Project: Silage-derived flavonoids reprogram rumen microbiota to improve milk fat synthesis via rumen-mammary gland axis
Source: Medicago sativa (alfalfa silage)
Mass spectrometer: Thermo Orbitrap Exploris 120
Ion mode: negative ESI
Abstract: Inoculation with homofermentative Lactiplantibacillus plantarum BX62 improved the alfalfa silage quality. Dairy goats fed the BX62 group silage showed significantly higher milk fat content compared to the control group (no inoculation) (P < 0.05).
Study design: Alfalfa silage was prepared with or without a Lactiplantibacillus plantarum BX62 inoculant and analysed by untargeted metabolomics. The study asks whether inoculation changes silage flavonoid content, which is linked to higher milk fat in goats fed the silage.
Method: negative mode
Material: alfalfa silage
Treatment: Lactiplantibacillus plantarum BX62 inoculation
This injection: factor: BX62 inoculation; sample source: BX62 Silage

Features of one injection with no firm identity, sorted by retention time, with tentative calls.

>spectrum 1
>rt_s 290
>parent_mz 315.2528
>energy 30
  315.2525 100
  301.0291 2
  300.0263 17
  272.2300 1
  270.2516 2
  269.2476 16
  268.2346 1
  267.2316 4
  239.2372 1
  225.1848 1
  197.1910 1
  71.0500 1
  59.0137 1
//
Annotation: Ion formula C18H35O4-; adduct and structure open.

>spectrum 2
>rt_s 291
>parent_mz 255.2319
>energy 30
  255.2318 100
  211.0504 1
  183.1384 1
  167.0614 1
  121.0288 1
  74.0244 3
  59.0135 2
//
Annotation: Ion formula C16H31O2-; adduct and structure open. Possibly formed in the source.

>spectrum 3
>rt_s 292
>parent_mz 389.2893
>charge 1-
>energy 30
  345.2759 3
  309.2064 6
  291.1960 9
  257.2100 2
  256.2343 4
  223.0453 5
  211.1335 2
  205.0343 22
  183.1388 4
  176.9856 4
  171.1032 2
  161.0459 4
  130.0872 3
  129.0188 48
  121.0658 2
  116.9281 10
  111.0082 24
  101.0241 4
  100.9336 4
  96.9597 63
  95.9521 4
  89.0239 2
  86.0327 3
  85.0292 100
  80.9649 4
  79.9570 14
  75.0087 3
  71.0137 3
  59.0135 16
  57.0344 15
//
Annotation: Fragments with one fitting formula: 129.0188 C5H5O4-, 111.0082 C5H3O3-, 85.0292 C4H5O2-, 59.0135 C2H3O2-, 57.0344 C3H5O-.

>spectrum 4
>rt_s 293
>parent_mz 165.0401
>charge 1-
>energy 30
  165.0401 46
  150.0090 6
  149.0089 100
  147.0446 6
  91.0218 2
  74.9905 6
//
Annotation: Formula candidates: C6H13OS2- (score 0.35, explains 62%).

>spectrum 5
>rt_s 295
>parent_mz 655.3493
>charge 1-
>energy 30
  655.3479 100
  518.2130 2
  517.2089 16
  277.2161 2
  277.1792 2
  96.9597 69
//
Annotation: Formula candidates: C34H55O10S- (score 0.76, explains 86%). The first would be C34H56O10S as [M-H]-. Under C34H55O10S-: fragment formulas: 517.2089 C24H37O10S-, 96.9597 HO4S-.

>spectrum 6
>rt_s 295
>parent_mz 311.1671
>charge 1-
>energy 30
  311.1677 100 C17H27O3S- precursor
  293.2111 2
  211.1337 1 C12H19O3- (C5H8S lost)
  183.0113 3 C8H7O3S- (C9H20 lost)
  171.1018 1 C9H15O3- (C8H12S lost)
//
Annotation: Tentative composition C17H27O3S-.
Candidates for C17H28O3S [M-H]-, with the chance of each: 4-undecylbenzenesulfonic acid, CCCCCCCCCCCc1ccc(S(=O)(=O)O)cc1, p=0.28 | other, p=0.72

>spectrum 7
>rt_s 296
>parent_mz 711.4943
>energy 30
  711.4977 37 C40H72O8P- precursor
  451.2815 5 C22H44O7P-
  449.2655 3
  447.2516 2
  284.2663 3
  283.2630 43 C18H35O2-
  282.2508 7
  281.2473 70 C18H33O2-
  280.2348 11
  279.2318 78 C18H31O2-
  278.2193 10
  277.2161 100 C18H29O2-
  255.2316 2
  167.0109 7 C4H8O5P-
  110.9848 11 CH4O4P-
  78.9588 4
//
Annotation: C40H72O8P-; most likely C40H73O8P as [M-H]-. No structure assigned. Class: Glycerophospholipids.
Candidates for C40H73O8P [M-H]-, with the chance of each: CCC=CCC=CCC=CCCCCCCCC(=O)OC(COC(=O)CCCCCCCCCCCCCCCCC)COP(=O)(O)OC, p=0.30 | other, p=0.70

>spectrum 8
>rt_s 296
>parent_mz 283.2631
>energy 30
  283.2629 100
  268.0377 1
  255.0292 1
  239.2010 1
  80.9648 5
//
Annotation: Ion formula C18H35O2-; adduct and structure open. Possibly formed in the source.

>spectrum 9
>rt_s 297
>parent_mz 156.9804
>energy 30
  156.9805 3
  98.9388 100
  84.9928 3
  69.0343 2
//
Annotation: Likely inorganic or metal-containing ion. A better scan would help confirm this.

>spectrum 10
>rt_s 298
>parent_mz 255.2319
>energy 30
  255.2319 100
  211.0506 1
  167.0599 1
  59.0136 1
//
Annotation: Ion formula C16H31O2-; adduct and structure open. Possibly formed in the source.

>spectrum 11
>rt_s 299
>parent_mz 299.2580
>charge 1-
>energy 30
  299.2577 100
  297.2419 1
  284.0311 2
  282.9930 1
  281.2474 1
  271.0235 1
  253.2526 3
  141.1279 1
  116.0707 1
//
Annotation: Ion formula C18H35O3-; adduct and structure open.

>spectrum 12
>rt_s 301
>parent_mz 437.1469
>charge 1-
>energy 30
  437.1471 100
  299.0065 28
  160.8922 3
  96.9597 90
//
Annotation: Formula candidates: C18H29O10S- (score 0.13, explains 63%).

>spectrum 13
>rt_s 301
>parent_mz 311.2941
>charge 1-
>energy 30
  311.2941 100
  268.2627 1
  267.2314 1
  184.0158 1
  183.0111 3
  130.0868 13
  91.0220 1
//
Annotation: C20H39O2-; most likely C20H40O2 as [M-H]-. No structure assigned.

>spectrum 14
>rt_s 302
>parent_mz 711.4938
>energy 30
  711.4968 45 C40H72O8P- precursor
  451.2814 5 C22H44O7P-
  449.2674 3
  284.2664 5
  283.2629 39 C18H35O2-
  282.2508 7
  281.2473 67 C18H33O2-
  280.2352 10
  279.2317 76 C18H31O2-
  278.2194 11
  277.2161 100 C18H29O2-
  255.2325 2
  167.0108 6 C4H8O5P-
  110.9849 10 CH4O4P-
  79.0562 2
  78.9587 4
//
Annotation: C40H72O8P-; most likely C40H73O8P as [M-H]-. No structure assigned. Class: Glycerophospholipids.
Candidates for C40H73O8P [M-H]-, with the chance of each: CCC=CCC=CCC=CCCCCCCCC(=O)OC(COC(=O)CCCCCCCCCCCCCCCCC)COP(=O)(O)OC, p=0.30 | other, p=0.70

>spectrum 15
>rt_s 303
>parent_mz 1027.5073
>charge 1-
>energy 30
  984.5190 26
  983.5165 100 C50H79O19- (CO2 lost)
  941.5067 3
  113.0239 3
//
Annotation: C51H79O21-; most likely C51H80O21 as [M-H]-. No structure assigned. Class: Prenol lipids.
Candidates for C51H80O21 [M-H]-, with the chance of each: 3-(4'O-Malonyl)Rha(1-2)Gal(1-2)GluA-Soyasaponenol B( NMR), CC1OC(OC2C(OC3C(OC4CCC5(C)C(CCC6(C)C5CC=C5C7CC(C)(C)CC(O)C7(C)CCC56C)C4(C)CO)OC(C(=O)O)C(O)C3O)OC(CO)C(O)C2O)C(O)C(O)C1OC(=O)CC(=O)O, p=0.16 | CC1OC(OC2CCC3(C)C(CCC4(C)C3C=CC35OCC6(CCC(C)(C)CC63)C(O)CC45C)C2(C)CO)C(OC2OC(COC(=O)CC(=O)O)C(O)C(O)C2O)C(OC2OC(CO)C(O)C(O)C2O)C1O, p=0.06 | other, p=0.78

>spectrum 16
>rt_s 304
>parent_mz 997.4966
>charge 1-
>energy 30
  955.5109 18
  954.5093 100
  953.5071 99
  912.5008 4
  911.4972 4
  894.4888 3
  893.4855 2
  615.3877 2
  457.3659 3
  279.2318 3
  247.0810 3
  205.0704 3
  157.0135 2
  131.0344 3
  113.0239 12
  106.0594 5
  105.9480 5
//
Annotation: C50H77O20-; most likely C50H78O20 as [M-H]-. No structure assigned. Much of the strong signal is not assigned to this ion.
